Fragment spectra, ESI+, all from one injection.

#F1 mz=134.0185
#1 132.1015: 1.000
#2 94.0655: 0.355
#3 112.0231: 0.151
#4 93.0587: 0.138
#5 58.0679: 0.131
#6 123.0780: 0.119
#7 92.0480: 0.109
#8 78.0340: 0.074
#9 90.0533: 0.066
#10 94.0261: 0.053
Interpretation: No annotation. Observed at 15 s.

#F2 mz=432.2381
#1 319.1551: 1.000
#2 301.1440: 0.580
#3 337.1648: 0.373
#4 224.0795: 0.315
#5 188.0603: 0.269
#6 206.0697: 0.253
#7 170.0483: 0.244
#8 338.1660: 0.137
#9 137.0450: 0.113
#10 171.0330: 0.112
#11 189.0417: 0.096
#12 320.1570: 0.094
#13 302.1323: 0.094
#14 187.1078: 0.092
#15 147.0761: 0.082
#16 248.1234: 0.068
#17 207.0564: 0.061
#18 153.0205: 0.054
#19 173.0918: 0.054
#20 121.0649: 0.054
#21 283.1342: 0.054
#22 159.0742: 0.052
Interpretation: By mass alone: 173.0918 C7H13N2O3+, 147.0761 C5H11N2O3+, 121.0649 C8H9O+. Observed at 26 s.

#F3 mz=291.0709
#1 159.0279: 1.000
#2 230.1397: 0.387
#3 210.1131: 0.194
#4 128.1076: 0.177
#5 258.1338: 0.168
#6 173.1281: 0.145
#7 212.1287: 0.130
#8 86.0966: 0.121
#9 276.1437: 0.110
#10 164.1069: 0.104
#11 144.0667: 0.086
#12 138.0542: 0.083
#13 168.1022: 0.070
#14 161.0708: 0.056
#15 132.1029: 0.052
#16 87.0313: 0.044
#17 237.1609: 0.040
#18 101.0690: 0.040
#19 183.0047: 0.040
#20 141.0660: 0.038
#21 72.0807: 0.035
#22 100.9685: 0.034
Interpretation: Likely Inosine, O=c1nc[nH]c2c1ncn2C1OC(CO)C(O)C1O (C10H12N4O5, [M+Na]+). Some main peaks are unassigned, so the spectrum may be mixed. Observed at 27 s.

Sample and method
Organism: Acinonyx jubatus
Acquired on: maXis
Study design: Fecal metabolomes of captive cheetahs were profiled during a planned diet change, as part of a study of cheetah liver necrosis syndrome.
Treatment: beef-only diet
Method: C18 UHPLC, maXis Q-TOF, positive mode
Extract: 50% methanol
Material: feces
Study: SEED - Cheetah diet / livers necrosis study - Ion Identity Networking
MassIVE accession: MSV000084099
